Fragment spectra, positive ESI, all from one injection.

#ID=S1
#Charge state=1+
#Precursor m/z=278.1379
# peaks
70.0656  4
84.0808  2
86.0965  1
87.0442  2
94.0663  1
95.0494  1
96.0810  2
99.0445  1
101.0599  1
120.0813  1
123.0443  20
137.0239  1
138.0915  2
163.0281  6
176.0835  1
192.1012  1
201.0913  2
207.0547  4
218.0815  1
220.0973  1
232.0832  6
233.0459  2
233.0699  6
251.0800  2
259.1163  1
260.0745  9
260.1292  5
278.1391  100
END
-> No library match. No formula scored well. Fragments with one fitting formula: 138.0915 C8H12NO+, 123.0443 C7H7O2+, 120.0813 C8H10N+, 101.0599 C5H9O2+, 99.0445 C5H7O2+, 96.0810 C6H10N+, 95.0494 C6H7O+, 87.0442 C4H7O2+, 86.0965 C5H12N+, 84.0808 C5H10N+, 70.0656 C4H8N+. Often a marker: 70.0656 (proline immonium); isomers are possible. RT = 0.5 min

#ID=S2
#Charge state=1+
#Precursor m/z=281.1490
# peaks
55.0547  15 C4H7+
70.0654  5 C4H8N+
81.0337  10 C5H5O+
83.0494  10 C5H7O+ (loss of C9H14N2O3)
87.0443  10 C4H7O2+ (loss of C10H14N2O2)
101.0598  32 C5H9O2+ (loss of C9H12N2O2)
120.0809  87 C8H10N+ (loss of C6H11NO4)
122.0708  5
123.0441  12 C7H7O2+ (loss of C7H14N2O2)
123.0793  35
131.0581  9
132.0812  5 C9H10N+ (loss of C5H11NO4)
135.0920  4 C8H11N2+ (loss of C6H10O4)
138.0913  9 C8H12NO+ (loss of C6H9NO3)
150.0553  5 C8H8NO2+ (loss of C6H13NO2)
150.0774  5
163.0868  14 C9H11N2O+ (loss of C5H10O3)
164.0707  5 C9H10NO2+ (loss of C5H11NO2)
181.0501  11 C9H9O4+ (loss of C5H12N2)
181.0977  26 C9H13N2O2+ (loss of C5H8O2)
222.1116  5
234.1132  21 C13H16NO3+ (loss of CH5NO)
251.0916  14
262.1090  14
263.1091  5
263.1390  10 C14H19N2O3+ (loss of H2O)
264.1238  9 C14H18NO4+ (loss of NH3)
281.1502  100 precursor
END
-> Best ion formula, uncertain: C14H21N2O4+. (p = 0.57). RT = 0.5 min

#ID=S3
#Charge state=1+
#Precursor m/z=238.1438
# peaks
55.0548  9 C4H7+ (loss of C9H13NO3)
70.0655  2 C4H8N+ (loss of C9H12O3)
81.0336  2 C5H5O+ (loss of C8H15NO2)
83.0494  4 C5H7O+ (loss of C8H13NO2)
84.0810  1 C5H10N+ (loss of C8H10O3)
87.0443  5 C4H7O2+ (loss of C9H13NO)
91.0544  2 C7H7+ (loss of C6H13NO3)
97.0283  1 C5H5O2+ (loss of C8H15NO)
101.0598  16 C5H9O2+ (loss of C8H11NO)
120.0810  12 C8H10N+ (loss of C5H10O3)
124.0397  2 C6H6NO2+ (loss of C7H14O)
136.0757  3 C8H10NO+ (loss of C5H10O2)
137.1077  1
138.0548  5 C7H8NO2+ (loss of C6H12O)
138.0916  32 C8H12NO+ (loss of C5H8O2)
144.0813  2 C10H10N+ (loss of C3H10O3)
146.0968  7 C10H12N+ (loss of C3H8O3)
147.0451  2
152.0709  5 C8H10NO2+ (loss of C5H10O)
164.0706  4 C9H10NO2+ (loss of C4H10O)
174.0917  2 C11H12NO+ (loss of C2H8O2)
178.0867  3 C10H12NO2+ (loss of C3H8O)
192.0650  8
192.1020  30 C11H14NO2+ (loss of C2H6O)
193.0499  3
220.0612  2
220.0964  12
238.1444  100 precursor
END
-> Ion C13H20NO3+, likely [M+H]+ of C13H19NO3; structure open. (p = 0.79). RT = 0.5 min.
Structure candidates for C13H19NO3 [M+H]+, most likely first: 7-Angelylretronecine, CC=C(C)C(=O)OC1CCN2CC=C(CO)C12: 0.28; CC=C(C)C(=O)OCC1=CCC2CCC(O)N12: 0.06; CC=C(C)C(=O)OCC1=CCN2CC(O)CC12: 0.04; other: 0.62

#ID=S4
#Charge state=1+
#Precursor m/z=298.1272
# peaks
55.0547  7 C4H7+
70.0656  9 C4H8N+
84.0811  22 C5H10N+
85.0286  7 C4H5O2+
87.0443  11 C4H7O2+
101.0602  24 C5H9O2+ (loss of C9H11NO4)
107.0490  7 C7H7O+ (loss of C7H13NO5)
120.0811  23 C8H10N+ (loss of C6H10O6)
122.0710  7
126.0553  9 C6H8NO2+ (loss of C8H12O4)
132.0805  8 C9H10N+ (loss of C5H10O6)
152.0713  11 C8H10NO2+ (loss of C6H10O4)
174.0920  8 C11H12NO+ (loss of C3H8O5)
179.0819  11
180.0293  22 C8H6NO4+ (loss of C6H14O2)
181.0975  8
191.0353  11
198.0943  8
207.1139  7
234.1122  39 C13H16NO3+ (loss of CH2O2 + H2O)
239.0911  7 C12H15O5+ (loss of C2H5NO)
252.0862  7 C12H14NO5+ (loss of C2H6O)
262.1071  19 C14H16NO4+ (loss of 2 H2O)
279.1341  7
280.0862  13
280.1188  53 C14H18NO5+ (loss of H2O)
280.1482  8
298.1301  100 precursor
END
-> Best ion formula, uncertain: C14H20NO6+. This scan alone may not settle the call. (p = 0.74). RT = 0.5 min.
Structure candidates for C14H19NO6 [M+H]+, most likely first: O=C(O)C(Cc1ccccc1)NCC1(O)OCC(O)C1O: 0.15; O=C(O)C(Cc1ccccc1)NCC(=O)C(O)C(O)CO: 0.12; other: 0.73

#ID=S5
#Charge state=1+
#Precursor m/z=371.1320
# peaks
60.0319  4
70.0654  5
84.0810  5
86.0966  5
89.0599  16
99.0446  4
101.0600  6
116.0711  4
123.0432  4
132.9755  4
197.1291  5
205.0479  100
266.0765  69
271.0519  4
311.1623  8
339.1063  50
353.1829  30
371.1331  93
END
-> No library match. No formula scored well. Losses from the precursor: CH4O to 339.1063. Fragments with one fitting formula: 101.0600 C5H9O2+, 89.0599 C4H9O2+, 84.0810 C5H10N+. Often a marker: 89.0599 (polyethylene glycol unit); isomers are possible. RT = 0.5 min

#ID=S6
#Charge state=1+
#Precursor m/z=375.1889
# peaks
72.0813  3 C4H10N+
84.0812  8 C5H10N+
86.0968  9 C5H12N+
87.0446  2 C4H7O2+
118.0869  2 C5H12NO2+
123.0444  10 C7H7O2+
126.0553  2 C6H8NO2+
129.1027  9 C6H13N2O+
132.0774  4 C4H10N3O2+
177.0553  3 C10H9O3+ (loss of C5H18N4O4)
223.0617  3
225.8627  2
271.1792  2
375.1898  100 precursor
END
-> Best ion formula, uncertain: C15H27N4O7+. This scan alone may not settle the call. (p = 0.59). RT = 0.5 min

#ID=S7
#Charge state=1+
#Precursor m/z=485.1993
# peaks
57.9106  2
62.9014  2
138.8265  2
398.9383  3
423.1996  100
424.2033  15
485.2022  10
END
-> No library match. Tentative formulas, best first: C29H30N2O3P+ (69% of fragment height). RT = 0.5 min

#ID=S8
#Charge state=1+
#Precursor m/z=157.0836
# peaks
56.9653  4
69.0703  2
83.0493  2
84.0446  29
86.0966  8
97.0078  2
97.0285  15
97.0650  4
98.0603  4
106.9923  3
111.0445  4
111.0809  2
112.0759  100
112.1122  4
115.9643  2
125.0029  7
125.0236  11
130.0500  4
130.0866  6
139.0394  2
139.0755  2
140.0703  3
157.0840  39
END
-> Best ion formula, uncertain: C6H14NaO3+. This scan alone may not settle the call. Much of the strong signal is not assigned to this ion. RT = 0.5 min

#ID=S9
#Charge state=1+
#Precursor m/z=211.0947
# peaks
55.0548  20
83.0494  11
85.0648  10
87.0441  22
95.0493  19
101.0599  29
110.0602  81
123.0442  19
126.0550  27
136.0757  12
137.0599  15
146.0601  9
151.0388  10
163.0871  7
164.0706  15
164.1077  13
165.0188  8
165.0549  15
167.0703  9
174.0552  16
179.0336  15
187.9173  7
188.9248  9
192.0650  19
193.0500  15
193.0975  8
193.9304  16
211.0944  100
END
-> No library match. No formula scored well. Fragments with one fitting formula: 123.0442 C7H7O2+, 101.0599 C5H9O2+, 95.0493 C6H7O+, 87.0441 C4H7O2+, 85.0648 C5H9O+, 83.0494 C5H7O+, 55.0548 C4H7+. RT = 0.5 min

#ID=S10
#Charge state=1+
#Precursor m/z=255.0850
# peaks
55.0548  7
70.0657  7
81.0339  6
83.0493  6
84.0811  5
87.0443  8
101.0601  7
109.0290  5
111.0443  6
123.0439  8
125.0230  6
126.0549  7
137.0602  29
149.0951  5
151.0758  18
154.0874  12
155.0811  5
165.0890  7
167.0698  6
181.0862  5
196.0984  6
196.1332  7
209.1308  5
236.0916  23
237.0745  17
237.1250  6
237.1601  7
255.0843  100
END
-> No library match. No formula scored well. Losses from the precursor: H2O to 237.0745, C5H8O4 to 123.0439. Fragments with one fitting formula: 111.0443 C6H7O2+, 109.0290 C6H5O2+, 101.0601 C5H9O2+, 87.0443 C4H7O2+, 84.0811 C5H10N+, 83.0493 C5H7O+, 81.0339 C5H5O+, 70.0657 C4H8N+, 55.0548 C4H7+. Often a marker: 84.0811 (lysine or pipecolate immonium), 70.0657 (proline immonium); isomers are possible. RT = 0.5 min

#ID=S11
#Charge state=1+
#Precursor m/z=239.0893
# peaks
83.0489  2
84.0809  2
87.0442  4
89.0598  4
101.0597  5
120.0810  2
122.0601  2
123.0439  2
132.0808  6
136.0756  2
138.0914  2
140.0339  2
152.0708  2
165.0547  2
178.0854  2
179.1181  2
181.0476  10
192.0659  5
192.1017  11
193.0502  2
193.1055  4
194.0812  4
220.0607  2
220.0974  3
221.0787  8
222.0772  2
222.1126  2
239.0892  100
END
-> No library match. No formula scored well. Losses from the precursor: H2O to 221.0787. Fragments with one fitting formula: 132.0808 C9H10N+, 120.0810 C8H10N+, 89.0598 C4H9O2+, 87.0442 C4H7O2+, 84.0809 C5H10N+. Often a marker: 120.0810 (phenylalanine immonium), 89.0598 (polyethylene glycol unit), 84.0809 (lysine or pipecolate immonium); isomers are possible. RT = 0.5 min

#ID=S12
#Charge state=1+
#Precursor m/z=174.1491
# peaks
56.0500  2
56.9652  5
57.0703  2
60.0450  2
70.0654  6 C4H8N+ (loss of C5H12O2)
72.0812  2
74.0239  3
74.0604  73 C3H8NO+ (loss of C6H12O)
81.0702  2
84.0447  3
85.0285  3
86.0968  2
87.0441  7 C4H7O2+ (loss of C5H13N)
87.0557  2
100.0757  2
101.0603  2
115.0393  2
115.0756  12 C6H11O2+ (loss of C3H9N)
116.0705  3 C5H10NO2+ (loss of C4H10)
118.0863  9 C5H12NO2+ (loss of C4H8)
123.1170  8
128.1070  8 C7H14NO+ (loss of C2H6O)
132.9587  10
145.1007  2
147.0444  3
150.9691  3
156.1391  2
174.1491  100 precursor
END
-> [M+H]+ of C9H19NO2; a weak lead is CC1(C)CC(O)CC(C)(C)N1O or something close to it. Likely class: Piperidines. (p = 0.55). RT = 0.6 min.
Structure candidates for C9H19NO2 [M+H]+, most likely first: CC1(C)CC(O)CC(C)(C)N1O: 0.34; (1-hydroxy-2,2,5,5-tetramethylpyrrolidin-3-yl)methanol, CC1(C)CC(CO)C(C)(C)N1O: 0.05; CN1C(C)(C)CC(O)CC1(C)O (in silico): 0.04; 3,3,7,7-tetramethyloxazepan-5-ol, CC1(C)CC(O)CC(C)(C)ON1: 0.03; other: 0.54

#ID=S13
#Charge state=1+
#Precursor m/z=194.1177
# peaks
56.9653  1
58.0657  15 C3H8N+ (loss of C8H8O2)
81.0702  1
87.0444  1
89.0597  3
93.0702  1
94.0653  2 C6H8N+ (loss of C5H8O2)
95.0493  1
99.0441  1
105.0698  1
107.0493  3 C7H7O+ (loss of C4H9NO)
107.0858  1
121.0648  1
123.0443  2 C7H7O2+ (loss of C4H9N)
133.0650  2 C9H9O+ (loss of C2H7NO)
135.0442  45 C8H7O2+ (loss of C3H9N)
135.0810  5 C9H11O+ (loss of C2H5NO)
136.0477  2
148.0756  3 C9H10NO+ (loss of C2H6O)
149.0600  3 C9H9O2+ (loss of C2H7N)
161.0590  1
165.0551  4
166.0861  1
170.9146  8
176.0709  4
176.1073  1
188.9248  28
194.1179  100 precursor
END
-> [M]+ of C11H16NO2; a weak lead is (4-carboxyphenyl)methyl-trimethylazanium, C[N+](C)(C)Cc1ccc(C(=O)O)cc1 or something close to it. (p = 0.51). RT = 0.6 min.
Structure candidates for C11H16NO2 [M]+, most likely first: (4-carboxyphenyl)methyl-trimethylazanium, C[N+](C)(C)Cc1ccc(C(=O)O)cc1: 0.49; (3-carboxyphenyl)methyl-trimethylazanium, C[N+](C)(C)Cc1cccc(C(=O)O)c1: 0.03; other: 0.48

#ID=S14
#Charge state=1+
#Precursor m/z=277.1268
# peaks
84.0445  2
84.0810  3
112.0393  2
120.0809  2
123.0448  4
231.0769  84
232.0810  4
259.1155  100 C10H20NaO6+ (loss of H2O)
260.1194  3
277.1247  64 precursor
END
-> Ion C10H22NaO7+, likely [M+Na]+ of C10H22O7; structure open. This scan alone may not settle the call. (p = 0.76). RT = 0.6 min

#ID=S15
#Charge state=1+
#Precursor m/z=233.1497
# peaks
56.0500  7 C3H6N+ (loss of C7H15NO4)
58.0657  2
74.0604  100 C3H8NO+ (loss of C7H13NO3)
84.0446  4
86.0966  20 C5H12N+ (loss of C5H9NO4)
101.0710  4 C4H9N2O+ (loss of C6H12O3)
132.1020  27 C6H14NO2+ (loss of C4H7NO2)
169.1335  4
187.1445  17 C9H19N2O2+ (loss of CH2O2)
215.0896  41
233.1501  9 precursor
END
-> Ion C10H21N2O4+, likely [M+H]+ of C10H20N2O4; structure open. Likely class: Carboxylic acids and derivatives. (p = 0.96). RT = 0.6 min.
Structure candidates for C10H20N2O4 [M+H]+, most likely first: Threonylleucine, CC(C)CC(NC(=O)C(N)C(C)O)C(=O)O: 0.30; Thr-Ile, CCC(C)C(NC(=O)C(N)C(C)O)C(=O)O: 0.10; other: 0.60

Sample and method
Organism: Homo sapiens
MS platform: Q Exactive
Swab type: S2
Method: C18 RP-UHPLC Q Exactive positive
Material: feces
Extract: 90% ethanol
Title: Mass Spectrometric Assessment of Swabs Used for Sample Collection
